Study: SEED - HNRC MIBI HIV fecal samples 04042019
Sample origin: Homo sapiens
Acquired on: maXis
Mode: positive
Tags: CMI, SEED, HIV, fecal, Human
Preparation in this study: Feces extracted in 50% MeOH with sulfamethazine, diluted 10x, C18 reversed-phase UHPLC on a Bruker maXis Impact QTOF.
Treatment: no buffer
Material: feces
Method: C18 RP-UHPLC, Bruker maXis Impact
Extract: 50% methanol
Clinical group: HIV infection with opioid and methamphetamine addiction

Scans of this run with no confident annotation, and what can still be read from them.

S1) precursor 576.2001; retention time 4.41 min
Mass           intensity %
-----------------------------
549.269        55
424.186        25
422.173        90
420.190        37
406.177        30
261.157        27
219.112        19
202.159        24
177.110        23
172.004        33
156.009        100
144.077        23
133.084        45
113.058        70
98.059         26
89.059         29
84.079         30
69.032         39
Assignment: By mass alone: 89.059 C4H9O2+, 84.079 C5H10N+. Often a marker: 89.059 (polyethylene glycol unit), 84.079 (lysine or pipecolate immonium); isomers are possible. No confident formula. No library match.

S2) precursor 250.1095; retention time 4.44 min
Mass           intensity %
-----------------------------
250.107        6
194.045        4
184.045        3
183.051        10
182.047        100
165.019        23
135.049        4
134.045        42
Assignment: Mass differences fit C5H8 to 182.047. No confident formula. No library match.

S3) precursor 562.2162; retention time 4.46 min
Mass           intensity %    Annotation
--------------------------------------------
562.216        18             precursor
408.215        14
407.213        47
389.202        47
387.184        13
386.179        33
371.137        20
335.127        13
334.125        74
274.104        14
228.098        13
203.158        15
202.155        94             C9H20N3O2+
200.139        14             C9H18N3O2+
156.008        100
129.067        15             C5H9N2O2+
108.042        15
84.079         12
Assignment: Tentatively CC(C)CN(CC(O)C(Cc1ccccc1)NC(=O)Cn1cc(F)c(=O)[nH]c1=O)S(=O)(=O)c1ccc(N)cc1 or a related isomer (C26H32FN5O6S, [M+H]+). This scan alone may not settle the call.
Chance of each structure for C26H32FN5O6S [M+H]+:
CC(C)CN(CC(O)C(Cc1ccccc1)NC(=O)Cn1cc(F)c(=O)[nH]c1=O)S(=O)(=O)c1ccc(N)cc1 32%
none of these 68%
